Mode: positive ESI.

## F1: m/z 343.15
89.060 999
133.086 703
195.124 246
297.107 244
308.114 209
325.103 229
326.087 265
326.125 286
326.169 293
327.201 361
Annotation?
Small ions: 89.060 C4H9O2+. Retention 39 s.

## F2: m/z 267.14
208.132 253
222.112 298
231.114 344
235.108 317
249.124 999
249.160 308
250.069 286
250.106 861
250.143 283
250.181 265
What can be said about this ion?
No confident match or formula. Retention 41 s.

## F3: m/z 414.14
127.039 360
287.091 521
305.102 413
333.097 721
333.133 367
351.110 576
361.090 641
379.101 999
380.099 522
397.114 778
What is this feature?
Not annotated. Retention 43 s.

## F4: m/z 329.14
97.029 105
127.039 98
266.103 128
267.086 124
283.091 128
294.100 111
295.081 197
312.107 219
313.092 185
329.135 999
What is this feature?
No annotation. Retention 44 s.

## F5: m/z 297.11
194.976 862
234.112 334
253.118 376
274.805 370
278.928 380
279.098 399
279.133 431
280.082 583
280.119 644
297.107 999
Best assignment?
No confident match or formula. Retention 45 s.

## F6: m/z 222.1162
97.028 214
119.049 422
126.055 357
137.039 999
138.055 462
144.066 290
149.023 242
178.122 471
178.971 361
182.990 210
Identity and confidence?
Not annotated. Retention 49 s.

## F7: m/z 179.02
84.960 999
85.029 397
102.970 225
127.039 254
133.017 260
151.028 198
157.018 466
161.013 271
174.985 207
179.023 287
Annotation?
Small ions: 85.029 C4H5O2+. Retention 52 s.

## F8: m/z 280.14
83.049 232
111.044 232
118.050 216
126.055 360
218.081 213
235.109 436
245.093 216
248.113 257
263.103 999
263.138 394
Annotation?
Small ions: 118.050 C4H8NO3+. Retention 60 s.

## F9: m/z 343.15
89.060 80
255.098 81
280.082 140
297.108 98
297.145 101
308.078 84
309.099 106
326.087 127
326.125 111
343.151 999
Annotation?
Small ions: 89.060 C4H9O2+. Retention 69 s.

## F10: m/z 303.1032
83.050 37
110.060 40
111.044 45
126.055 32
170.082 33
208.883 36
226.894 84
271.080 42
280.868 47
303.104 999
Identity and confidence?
No confident match or formula. Retention 74 s.

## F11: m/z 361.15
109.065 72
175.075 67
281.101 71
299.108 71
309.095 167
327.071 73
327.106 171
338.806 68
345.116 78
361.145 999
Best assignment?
Not annotated. Retention 78 s.

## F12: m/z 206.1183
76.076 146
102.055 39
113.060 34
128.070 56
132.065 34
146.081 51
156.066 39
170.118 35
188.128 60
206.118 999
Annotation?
Small ions: 102.055 C4H8NO2+. Retention 79 s.

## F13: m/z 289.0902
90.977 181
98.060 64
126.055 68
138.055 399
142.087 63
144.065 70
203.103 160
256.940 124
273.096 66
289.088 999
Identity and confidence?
Small ions: 144.065 C6H10NO3+. Retention 88 s.

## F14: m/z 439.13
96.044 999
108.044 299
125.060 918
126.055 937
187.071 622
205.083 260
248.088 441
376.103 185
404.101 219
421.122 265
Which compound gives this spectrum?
Not annotated. Retention 112 s.

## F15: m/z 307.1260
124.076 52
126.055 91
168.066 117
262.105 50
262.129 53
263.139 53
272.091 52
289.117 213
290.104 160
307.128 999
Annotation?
Not annotated. Retention 116 s.

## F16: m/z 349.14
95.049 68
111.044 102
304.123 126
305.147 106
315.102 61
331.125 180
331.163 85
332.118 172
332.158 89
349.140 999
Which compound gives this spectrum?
Not annotated. Retention 118 s.

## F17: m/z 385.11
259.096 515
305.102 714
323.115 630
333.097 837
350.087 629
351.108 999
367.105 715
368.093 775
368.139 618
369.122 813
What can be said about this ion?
Unknown. Retention 125 s.

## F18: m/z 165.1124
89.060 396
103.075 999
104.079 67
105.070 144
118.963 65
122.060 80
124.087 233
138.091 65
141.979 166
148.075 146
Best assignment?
Small ions: 89.060 C4H9O2+. Retention 126 s.

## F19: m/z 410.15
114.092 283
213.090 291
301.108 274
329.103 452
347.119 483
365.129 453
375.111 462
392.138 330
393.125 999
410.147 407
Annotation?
Unassigned. Retention 134 s.

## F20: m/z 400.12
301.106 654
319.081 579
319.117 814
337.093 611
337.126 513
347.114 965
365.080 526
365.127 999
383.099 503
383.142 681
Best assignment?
Not annotated. Retention 149 s.

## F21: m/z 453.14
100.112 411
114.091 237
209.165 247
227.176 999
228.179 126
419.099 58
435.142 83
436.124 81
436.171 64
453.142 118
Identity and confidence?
Small ions: 100.112 C6H14N+. Retention 160 s.

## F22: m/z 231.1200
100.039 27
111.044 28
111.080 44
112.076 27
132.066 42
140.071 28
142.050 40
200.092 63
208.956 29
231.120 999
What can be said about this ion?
Unassigned. Retention 167 s.

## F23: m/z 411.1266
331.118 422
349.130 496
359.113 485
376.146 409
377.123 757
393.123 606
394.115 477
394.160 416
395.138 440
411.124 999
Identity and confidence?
No confident match or formula. Retention 182 s.

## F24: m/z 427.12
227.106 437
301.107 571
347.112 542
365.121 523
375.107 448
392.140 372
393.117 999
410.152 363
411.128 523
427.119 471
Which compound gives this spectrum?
No confident match or formula. Retention 188 s.

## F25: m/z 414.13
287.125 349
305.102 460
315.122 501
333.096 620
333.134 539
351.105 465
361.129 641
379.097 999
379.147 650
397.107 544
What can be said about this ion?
Unknown. Retention 194 s.

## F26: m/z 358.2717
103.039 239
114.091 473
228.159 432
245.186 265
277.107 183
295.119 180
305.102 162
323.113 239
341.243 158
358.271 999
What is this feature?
Small ions: 103.039 C4H7O3+. Retention 204 s.

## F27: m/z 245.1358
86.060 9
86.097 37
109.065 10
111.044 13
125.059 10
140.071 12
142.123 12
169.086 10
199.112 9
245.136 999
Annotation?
Small ions: 86.097 C5H12N+, 86.060 C4H8NO+. Retention 207 s.

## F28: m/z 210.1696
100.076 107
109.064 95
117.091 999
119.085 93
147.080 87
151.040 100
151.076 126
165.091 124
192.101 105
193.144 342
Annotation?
Not annotated. Retention 208 s.

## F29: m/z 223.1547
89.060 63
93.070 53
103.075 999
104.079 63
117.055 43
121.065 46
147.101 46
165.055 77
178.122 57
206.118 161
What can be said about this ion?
Small ions: 89.060 C4H9O2+. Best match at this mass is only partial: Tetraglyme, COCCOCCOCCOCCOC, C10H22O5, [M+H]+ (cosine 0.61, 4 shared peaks). Retention 210 s.

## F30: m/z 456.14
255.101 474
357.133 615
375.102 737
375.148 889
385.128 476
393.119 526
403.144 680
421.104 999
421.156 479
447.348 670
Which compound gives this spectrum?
No annotation. Retention 214 s.

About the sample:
Source given for the study: environmental samples
Instrument: Q Exactive
Preparation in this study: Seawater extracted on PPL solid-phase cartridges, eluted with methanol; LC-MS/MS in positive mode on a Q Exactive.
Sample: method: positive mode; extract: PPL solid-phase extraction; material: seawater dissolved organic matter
Data set: Marine DOM Hawaii K-Bay Survey
MassIVE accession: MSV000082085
